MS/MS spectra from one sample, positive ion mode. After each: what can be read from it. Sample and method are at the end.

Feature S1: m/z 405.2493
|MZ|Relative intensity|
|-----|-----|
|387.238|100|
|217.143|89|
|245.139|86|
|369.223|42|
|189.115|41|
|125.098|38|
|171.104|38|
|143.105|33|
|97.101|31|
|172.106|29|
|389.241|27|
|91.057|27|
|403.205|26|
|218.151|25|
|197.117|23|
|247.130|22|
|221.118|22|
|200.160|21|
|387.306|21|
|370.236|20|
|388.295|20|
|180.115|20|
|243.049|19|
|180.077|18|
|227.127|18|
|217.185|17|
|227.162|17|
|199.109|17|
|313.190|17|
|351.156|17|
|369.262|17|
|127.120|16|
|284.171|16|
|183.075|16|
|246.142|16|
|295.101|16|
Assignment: Ion formula C20H37O8+; adduct and structure open. This scan alone may not settle the call. Much of the strong signal is not assigned to this ion. tR 4.3 min.

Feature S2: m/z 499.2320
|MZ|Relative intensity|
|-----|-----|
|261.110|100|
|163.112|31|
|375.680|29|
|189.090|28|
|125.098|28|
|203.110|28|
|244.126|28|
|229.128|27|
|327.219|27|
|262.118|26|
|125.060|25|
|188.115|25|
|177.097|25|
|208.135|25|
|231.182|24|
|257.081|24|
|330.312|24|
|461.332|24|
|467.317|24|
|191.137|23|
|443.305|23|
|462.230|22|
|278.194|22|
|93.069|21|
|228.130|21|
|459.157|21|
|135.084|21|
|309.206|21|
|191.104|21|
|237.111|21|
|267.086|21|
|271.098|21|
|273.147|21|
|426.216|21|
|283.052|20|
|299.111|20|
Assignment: Ion formula probably C26H36NaO8+. This scan alone may not settle the call. tR 4.3 min.

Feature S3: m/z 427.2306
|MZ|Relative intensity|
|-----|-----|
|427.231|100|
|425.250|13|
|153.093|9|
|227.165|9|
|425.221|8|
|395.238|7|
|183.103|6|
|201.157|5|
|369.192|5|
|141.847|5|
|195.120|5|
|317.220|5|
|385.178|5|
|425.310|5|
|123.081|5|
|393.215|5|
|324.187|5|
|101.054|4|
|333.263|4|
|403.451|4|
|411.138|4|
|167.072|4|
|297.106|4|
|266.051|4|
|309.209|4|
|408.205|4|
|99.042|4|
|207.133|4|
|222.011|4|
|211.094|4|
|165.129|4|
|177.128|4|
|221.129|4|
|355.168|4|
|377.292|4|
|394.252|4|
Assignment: Ion formula C20H36NaO8+; adduct and structure open. Another ion of the same compound would help confirm this. tR 4.3 min.

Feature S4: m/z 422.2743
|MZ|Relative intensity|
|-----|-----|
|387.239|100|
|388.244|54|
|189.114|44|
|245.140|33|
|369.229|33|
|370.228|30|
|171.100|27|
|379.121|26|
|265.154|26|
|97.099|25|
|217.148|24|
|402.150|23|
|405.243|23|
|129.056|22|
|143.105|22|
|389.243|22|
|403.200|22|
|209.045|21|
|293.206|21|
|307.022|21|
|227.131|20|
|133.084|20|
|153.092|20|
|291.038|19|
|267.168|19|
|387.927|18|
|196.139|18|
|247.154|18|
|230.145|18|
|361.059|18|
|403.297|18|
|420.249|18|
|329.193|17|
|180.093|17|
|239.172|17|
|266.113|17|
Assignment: Ion formula probably C20H40NO8+. This scan alone may not settle the call. tR 4.3 min.

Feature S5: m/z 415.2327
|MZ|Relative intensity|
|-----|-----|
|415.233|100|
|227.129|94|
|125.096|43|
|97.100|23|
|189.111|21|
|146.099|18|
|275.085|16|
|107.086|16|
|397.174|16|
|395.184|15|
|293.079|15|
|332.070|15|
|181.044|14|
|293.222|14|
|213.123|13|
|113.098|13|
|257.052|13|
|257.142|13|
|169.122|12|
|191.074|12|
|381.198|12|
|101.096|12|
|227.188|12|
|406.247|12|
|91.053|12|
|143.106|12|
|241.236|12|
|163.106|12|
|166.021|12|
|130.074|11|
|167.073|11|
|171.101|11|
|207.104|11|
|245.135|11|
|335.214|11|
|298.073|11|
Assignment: Ion formula probably C21H35O8+. Another ion of the same compound would help confirm this. Much of the strong signal is not assigned to this ion. tR 4.4 min.

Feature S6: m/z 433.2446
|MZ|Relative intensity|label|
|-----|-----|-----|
|245.138|100|C12H21O5+ (loss of C9H16O4)|
|227.128|78|C12H19O4+|
|415.231|53|C21H35O8+ (loss of H2O)|
|246.141|33||
|397.227|27||
|107.085|26|C8H11+|
|171.101|23|C9H15O3+|
|217.143|22|C11H21O4+|
|431.239|18||
|398.231|16|C21H34O7+•|
|189.111|16||
|97.099|15||
|228.131|15||
|355.160|14||
|165.090|14|C10H13O2+|
|361.271|14||
|217.094|13||
|95.063|12||
|209.051|12||
|126.098|12||
|131.087|12||
|382.103|12||
|225.111|12||
|183.098|11||
|86.108|11||
|125.098|11||
|155.130|11||
|259.154|11|C13H23O5+ (loss of C8H14O4)|
|324.226|11||
|173.106|10||
|255.093|10||
|352.240|10||
|360.232|10||
|245.105|10||
|279.192|10||
|417.221|10||
Assignment: Ion formula probably C21H37O9+. tR 4.4 min.

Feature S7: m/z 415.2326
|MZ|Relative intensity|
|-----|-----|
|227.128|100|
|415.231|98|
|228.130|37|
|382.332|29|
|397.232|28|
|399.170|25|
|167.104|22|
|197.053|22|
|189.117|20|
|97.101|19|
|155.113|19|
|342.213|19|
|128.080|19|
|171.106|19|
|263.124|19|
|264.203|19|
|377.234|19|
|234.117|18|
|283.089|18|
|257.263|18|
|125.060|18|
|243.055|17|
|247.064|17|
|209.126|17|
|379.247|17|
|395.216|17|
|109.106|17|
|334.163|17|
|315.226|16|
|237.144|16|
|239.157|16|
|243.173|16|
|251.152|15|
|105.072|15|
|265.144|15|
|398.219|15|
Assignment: Ion formula probably C21H35O8+. This scan alone may not settle the call. Much of the strong signal is not assigned to this ion. tR 4.5 min.

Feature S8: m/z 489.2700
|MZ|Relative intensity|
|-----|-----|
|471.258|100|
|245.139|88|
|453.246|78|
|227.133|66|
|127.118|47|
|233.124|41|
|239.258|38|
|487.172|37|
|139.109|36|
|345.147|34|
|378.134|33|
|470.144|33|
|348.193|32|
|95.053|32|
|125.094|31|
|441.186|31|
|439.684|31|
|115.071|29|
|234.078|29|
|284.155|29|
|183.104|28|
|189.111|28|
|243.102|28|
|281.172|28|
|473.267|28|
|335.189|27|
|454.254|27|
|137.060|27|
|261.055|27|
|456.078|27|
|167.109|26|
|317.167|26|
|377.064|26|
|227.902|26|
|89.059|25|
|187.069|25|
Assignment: Ion formula probably C24H41O10+. Much of the strong signal is not assigned to this ion. tR 4.5 min.

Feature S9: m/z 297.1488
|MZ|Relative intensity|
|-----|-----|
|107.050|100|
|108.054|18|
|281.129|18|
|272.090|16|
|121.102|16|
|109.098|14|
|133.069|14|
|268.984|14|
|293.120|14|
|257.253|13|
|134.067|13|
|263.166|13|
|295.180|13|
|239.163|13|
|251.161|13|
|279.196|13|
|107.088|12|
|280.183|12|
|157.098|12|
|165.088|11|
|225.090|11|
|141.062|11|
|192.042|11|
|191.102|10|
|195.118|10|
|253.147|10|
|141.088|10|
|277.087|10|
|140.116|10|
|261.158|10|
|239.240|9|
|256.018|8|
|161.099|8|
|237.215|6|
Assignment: Ion formula probably C19H21O3+. Much of the strong signal is not assigned to this ion. tR 4.5 min.

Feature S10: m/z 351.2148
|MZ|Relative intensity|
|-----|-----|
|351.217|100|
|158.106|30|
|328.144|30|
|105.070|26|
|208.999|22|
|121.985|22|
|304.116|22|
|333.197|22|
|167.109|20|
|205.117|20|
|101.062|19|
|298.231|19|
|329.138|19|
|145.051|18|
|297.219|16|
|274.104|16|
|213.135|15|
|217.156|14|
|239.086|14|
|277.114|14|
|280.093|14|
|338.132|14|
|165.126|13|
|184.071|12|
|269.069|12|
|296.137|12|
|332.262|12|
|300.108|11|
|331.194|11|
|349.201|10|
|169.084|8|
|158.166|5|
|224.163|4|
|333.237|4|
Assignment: Low-mass fragments fit 158.166 C8H20N3+, 105.070 C8H9+. tR 4.5 min.

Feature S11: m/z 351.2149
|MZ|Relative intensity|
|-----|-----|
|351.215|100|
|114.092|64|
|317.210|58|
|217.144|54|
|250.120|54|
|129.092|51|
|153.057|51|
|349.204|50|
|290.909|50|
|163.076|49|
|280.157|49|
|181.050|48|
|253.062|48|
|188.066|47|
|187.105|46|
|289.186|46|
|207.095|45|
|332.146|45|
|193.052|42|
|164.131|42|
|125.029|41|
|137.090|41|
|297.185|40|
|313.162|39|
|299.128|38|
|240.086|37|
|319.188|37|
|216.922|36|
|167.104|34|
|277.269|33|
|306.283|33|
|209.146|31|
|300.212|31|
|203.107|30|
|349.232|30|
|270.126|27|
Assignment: Ion formula probably C18H32NaO5+. Another ion of the same compound would help confirm this. Much of the strong signal is not assigned to this ion. tR 4.6 min.

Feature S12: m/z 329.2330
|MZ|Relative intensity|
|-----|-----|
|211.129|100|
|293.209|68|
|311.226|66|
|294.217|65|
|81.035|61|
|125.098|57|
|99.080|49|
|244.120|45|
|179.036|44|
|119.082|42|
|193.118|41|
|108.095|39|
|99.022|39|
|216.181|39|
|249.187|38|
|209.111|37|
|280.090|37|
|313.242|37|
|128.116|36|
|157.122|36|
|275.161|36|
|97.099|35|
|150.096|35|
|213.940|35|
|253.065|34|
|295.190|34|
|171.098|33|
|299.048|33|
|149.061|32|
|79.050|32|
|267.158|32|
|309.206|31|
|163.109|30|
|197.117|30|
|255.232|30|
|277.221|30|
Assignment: Ion formula probably C18H33O5+. Much of the strong signal is not assigned to this ion. tR 4.6 min.

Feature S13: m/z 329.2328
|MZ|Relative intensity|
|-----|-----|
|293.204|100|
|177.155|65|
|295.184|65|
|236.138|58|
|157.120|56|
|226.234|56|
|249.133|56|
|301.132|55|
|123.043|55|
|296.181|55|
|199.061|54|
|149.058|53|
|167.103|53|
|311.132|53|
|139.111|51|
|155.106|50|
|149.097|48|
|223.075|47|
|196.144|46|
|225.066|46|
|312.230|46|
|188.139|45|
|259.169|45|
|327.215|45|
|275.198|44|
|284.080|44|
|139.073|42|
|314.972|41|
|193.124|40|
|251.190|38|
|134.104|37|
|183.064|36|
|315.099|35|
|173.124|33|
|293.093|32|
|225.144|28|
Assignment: Ion formula probably C18H33O5+. This scan alone may not settle the call. Much of the strong signal is not assigned to this ion. tR 4.6 min.

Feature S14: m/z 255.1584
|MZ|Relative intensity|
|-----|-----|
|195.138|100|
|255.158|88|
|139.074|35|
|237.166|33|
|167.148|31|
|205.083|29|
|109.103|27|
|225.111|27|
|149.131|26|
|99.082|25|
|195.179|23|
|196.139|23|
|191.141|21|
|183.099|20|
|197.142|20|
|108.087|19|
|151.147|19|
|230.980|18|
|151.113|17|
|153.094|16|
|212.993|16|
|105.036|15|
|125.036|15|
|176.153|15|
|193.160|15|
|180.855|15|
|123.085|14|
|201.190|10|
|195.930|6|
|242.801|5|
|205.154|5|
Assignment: Ion formula probably C14H23O4+. This scan alone may not settle the call. Much of the strong signal is not assigned to this ion. tR 4.6 min.

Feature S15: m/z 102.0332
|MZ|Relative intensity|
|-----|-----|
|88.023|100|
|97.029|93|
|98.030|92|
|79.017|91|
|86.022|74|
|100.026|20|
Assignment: No annotation. tR 4.7 min.

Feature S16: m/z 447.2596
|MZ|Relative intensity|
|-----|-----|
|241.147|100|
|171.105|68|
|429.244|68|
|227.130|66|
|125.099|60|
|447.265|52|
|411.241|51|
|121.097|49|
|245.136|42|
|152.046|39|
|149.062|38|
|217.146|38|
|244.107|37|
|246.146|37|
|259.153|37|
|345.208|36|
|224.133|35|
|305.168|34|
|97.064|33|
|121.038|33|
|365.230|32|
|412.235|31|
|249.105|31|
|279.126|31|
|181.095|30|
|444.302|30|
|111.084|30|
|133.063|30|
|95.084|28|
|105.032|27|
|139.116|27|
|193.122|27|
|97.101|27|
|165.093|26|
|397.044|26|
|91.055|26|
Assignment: Low-mass fragments fit 121.097 C4H13N2O2+, 97.101 C7H13+, 91.055 C7H7+. Commonly read as 91.055 (benzyl or tropylium), though other structures fit. tR 4.7 min.

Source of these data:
Organism: Homo sapiens
Instrument: maXis
Run details: extract: ethanol-water (1:1); method: C18 reverse phase, ESI positive, maXis; material: skin swab; clinical group: healthy
Study: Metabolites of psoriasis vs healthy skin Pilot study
